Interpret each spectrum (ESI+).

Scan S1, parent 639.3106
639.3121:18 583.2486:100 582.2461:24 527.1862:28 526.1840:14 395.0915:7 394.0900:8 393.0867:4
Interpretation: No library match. Formula candidates: C31H47N2O12+ 0.17. Neutral losses: C4H8 to 583.2486. Observed at 7.8 min.

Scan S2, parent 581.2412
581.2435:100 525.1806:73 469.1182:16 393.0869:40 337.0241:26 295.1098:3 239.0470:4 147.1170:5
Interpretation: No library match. Formula candidates: C29H43O8P2+ 0.22. Neutral losses: C4H8 to 525.1806. Small ions: 147.1170 C11H15+. Observed at 7.9 min.

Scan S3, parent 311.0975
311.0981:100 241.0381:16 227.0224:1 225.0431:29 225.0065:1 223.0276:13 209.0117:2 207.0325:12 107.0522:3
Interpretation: Reads as siloxane background ion. Observed at 8.2 min.

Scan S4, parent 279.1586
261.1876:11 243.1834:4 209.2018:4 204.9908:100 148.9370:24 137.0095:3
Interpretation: Composition C16H23O4+; not identified further. This scan alone may not settle the call. Much of the strong signal is not assigned to this ion. Observed at 8.2 min.

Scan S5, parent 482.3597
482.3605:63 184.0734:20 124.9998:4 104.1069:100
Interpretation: Assigned ions: 184.0734 C5H15NO4P+, 104.1069 C5H14NO+. Likely the lipid LPC O-16:0 (C24H52NO6P, [M+H]+). Observed at 8.2 min.

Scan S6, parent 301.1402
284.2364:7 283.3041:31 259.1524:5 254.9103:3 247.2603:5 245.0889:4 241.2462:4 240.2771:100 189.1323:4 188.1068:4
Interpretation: Ion formula probably C16H22NaO4+. This scan alone may not settle the call. Observed at 8.4 min.

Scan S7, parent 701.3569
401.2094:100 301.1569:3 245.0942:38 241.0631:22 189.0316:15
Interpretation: Fragment formulas: 401.2094 C20H34O6P+, 245.0942 C11H18O4P+. Ion formula probably C35H59O10P2+. Observed at 8.5 min.

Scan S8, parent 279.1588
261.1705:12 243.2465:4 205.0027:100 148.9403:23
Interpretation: Composition C16H23O4+; not identified further. This scan alone may not settle the call. Much of the strong signal is not assigned to this ion. Observed at 8.6 min.

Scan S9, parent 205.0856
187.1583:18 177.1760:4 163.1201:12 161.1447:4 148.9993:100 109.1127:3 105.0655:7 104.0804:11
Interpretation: Ion formula probably C12H13O3+. This scan alone may not settle the call. Much of the strong signal is not assigned to this ion. Observed at 8.6 min.

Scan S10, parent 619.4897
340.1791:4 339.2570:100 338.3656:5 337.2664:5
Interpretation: Ion formula probably C36H68NaO6+. This scan alone may not settle the call. Observed at 8.7 min.

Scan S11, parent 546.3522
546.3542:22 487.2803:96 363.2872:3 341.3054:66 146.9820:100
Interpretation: Likely the lipid LPC 18:0 (C26H54NO7P, [M+Na]+). Observed at 8.7 min.

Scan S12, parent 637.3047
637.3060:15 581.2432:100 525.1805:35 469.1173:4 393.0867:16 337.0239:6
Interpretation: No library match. Formula candidates: C29H49O15+ 0.87. The first would be C29H48O15 as [M+H]+. If C29H49O15+: peaks explained: 581.2432 C25H41O15+, 525.1805 C21H33O15+, 393.0867 C11H21O15+, 337.0239 C7H13O15+. Neutral losses: C4H8 to 581.2432. Observed at 8.7 min.

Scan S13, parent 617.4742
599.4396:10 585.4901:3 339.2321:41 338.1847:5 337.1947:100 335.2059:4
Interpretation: Ion formula probably C36H66NaO6+. This scan alone may not settle the call. Observed at 8.8 min.

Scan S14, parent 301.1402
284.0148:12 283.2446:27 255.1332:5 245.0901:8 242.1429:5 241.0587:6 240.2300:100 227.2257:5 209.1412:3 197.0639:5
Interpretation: Ion formula probably C16H22NaO4+. This scan alone may not settle the call. Observed at 8.9 min.

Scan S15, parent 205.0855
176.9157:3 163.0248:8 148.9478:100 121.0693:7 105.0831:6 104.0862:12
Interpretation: Ion formula probably C12H13O3+. This scan alone may not settle the call. Much of the strong signal is not assigned to this ion. Observed at 9.0 min.

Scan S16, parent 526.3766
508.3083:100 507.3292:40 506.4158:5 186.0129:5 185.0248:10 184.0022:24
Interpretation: Ion formula probably C26H55NO7P+. The selected precursor is its M+2 isotope peak. Observed at 9.1 min.

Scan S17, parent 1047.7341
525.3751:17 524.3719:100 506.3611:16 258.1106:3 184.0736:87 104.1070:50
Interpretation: Peaks explained: 184.0736 C5H15NO4P+, 104.1070 C5H14NO+. Composition C52H109N2O14P2+; not identified further. Observed at 9.1 min.

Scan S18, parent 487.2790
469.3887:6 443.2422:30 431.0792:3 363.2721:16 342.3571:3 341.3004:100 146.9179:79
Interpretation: Ion formula probably C23H45NaO7P+. This scan alone may not settle the call. Observed at 9.1 min.

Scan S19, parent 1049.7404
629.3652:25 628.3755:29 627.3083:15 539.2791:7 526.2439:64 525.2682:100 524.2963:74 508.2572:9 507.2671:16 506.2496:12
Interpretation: Ion formula probably C52H109N2O14P2+. The selected precursor is its M+2 isotope peak. Observed at 9.1 min.

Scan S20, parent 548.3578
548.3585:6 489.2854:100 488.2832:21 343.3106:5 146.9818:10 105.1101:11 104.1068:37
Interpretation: Ion formula probably C26H54NNaO7P+. The selected precursor is its M+2 isotope peak. Observed at 9.1 min.

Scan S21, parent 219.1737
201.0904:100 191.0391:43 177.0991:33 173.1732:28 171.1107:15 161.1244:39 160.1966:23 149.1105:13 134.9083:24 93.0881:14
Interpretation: Composition C15H23O+; not identified further. This scan alone may not settle the call. Much of the strong signal is not assigned to this ion. Observed at 9.2 min.

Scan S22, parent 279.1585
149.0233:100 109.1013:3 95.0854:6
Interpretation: Fragments: 149.0233 C8H5O3+, 95.0854 C7H11+. Tentatively Dibutyl phthalate, CCCCOC(=O)c1ccccc1C(=O)OCCCC or a related isomer (C16H22O4, [M+H]+). Observed at 9.2 min.
Possible structures for C16H22O4 [M+H]+ (probability): 52% Dibutyl phthalate, CCCCOC(=O)c1ccccc1C(=O)OCCCC; 7% Diisobutyl phthalate, CC(C)COC(=O)c1ccccc1C(=O)OCC(C)C; 5% MEHP, CCCCC(CC)COC(=O)c1ccccc1C(=O)O; 36% not listed

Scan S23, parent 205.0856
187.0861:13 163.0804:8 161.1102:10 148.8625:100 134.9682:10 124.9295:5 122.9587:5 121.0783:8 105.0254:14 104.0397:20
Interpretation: Ion formula probably C12H13O3+. This scan alone may not settle the call. Much of the strong signal is not assigned to this ion. Observed at 9.3 min.

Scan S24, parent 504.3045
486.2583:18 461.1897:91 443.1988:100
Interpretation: Composition C23H48NNaO7P+; not identified further. This scan alone may not settle the call. Much of the strong signal is not assigned to this ion. Observed at 9.4 min.

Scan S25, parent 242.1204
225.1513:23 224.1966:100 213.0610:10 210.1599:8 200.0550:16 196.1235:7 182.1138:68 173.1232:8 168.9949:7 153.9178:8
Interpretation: Ion formula probably C12H20NO2S+. This scan alone may not settle the call. Much of the strong signal is not assigned to this ion. Observed at 9.4 min.

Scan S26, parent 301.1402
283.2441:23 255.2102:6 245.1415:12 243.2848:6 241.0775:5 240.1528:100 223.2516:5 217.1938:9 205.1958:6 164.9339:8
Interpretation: Composition C16H22NaO4+; not identified further. This ion alone may not settle the call. Observed at 9.5 min.

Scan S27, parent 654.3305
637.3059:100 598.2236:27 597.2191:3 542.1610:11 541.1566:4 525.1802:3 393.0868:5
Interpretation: Ion formula probably C33H54NO8P2+. This spectrum alone may not be enough to confirm it. Observed at 9.6 min.
Possible structures for C33H50O8P2 [M+NH4]+ (probability): 34% CC(C)(C)c1ccc(OP2(=O)OCC3(CO2)COP(=O)(Oc2ccc(C(C)(C)C)cc2C(C)(C)C)OC3)c(C(C)(C)C)c1; 66% not listed

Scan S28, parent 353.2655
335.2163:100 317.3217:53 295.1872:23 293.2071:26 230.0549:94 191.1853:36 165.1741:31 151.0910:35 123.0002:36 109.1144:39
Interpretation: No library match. No formula scored well. Observed at 9.6 min.

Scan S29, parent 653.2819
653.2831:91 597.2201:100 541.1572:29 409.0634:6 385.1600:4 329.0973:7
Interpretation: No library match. Formula candidates: C36H40F3N2O6+ 0.45; C50H37O+ 0.12. Neutral losses: C4H8 to 597.2201. Observed at 9.6 min.

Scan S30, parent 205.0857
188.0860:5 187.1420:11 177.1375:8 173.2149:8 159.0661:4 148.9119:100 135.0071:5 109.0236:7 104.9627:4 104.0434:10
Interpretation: Ion formula probably C12H13O3+. This scan alone may not settle the call. Much of the strong signal is not assigned to this ion. Observed at 9.7 min.

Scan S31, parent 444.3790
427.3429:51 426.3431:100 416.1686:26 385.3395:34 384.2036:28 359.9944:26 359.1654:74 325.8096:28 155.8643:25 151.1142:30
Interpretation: Reads as siloxane background ion. This scan alone may not settle the call. Observed at 9.7 min.

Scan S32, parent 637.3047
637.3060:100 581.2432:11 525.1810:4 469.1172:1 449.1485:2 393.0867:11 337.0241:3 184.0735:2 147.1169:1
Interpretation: Tentatively CC(C)(C)c1ccc(OP2(=O)OCC3(CO2)COP(=O)(Oc2ccc(C(C)(C)C)cc2C(C)(C)C)OC3)c(C(C)(C)C)c1 (C33H50O8P2, [M+H]+). This scan alone may not settle the call. Observed at 9.7 min.
Possible structures for C33H50O8P2 [M+H]+ (probability): 59% CC(C)(C)c1ccc(OP2(=O)OCC3(CO2)COP(=O)(Oc2ccc(C(C)(C)C)cc2C(C)(C)C)OC3)c(C(C)(C)C)c1; 41% not listed

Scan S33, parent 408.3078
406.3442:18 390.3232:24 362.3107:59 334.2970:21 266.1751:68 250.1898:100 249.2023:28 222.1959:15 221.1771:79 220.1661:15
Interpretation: Ion formula probably C22H43NNaO4+. This ion alone may not settle the call. Observed at 9.8 min.

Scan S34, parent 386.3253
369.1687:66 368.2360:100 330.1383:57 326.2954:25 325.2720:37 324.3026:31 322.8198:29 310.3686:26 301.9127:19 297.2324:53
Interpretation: Ion formula probably C22H44NO4+. Observed at 9.9 min.

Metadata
Organism: Homo sapiens
MS platform: LTQ Velos ETD
Material: blood plasma
Clinical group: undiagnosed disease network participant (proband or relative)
Method: LC-MS/MS lipidomics positive mode
Dataset: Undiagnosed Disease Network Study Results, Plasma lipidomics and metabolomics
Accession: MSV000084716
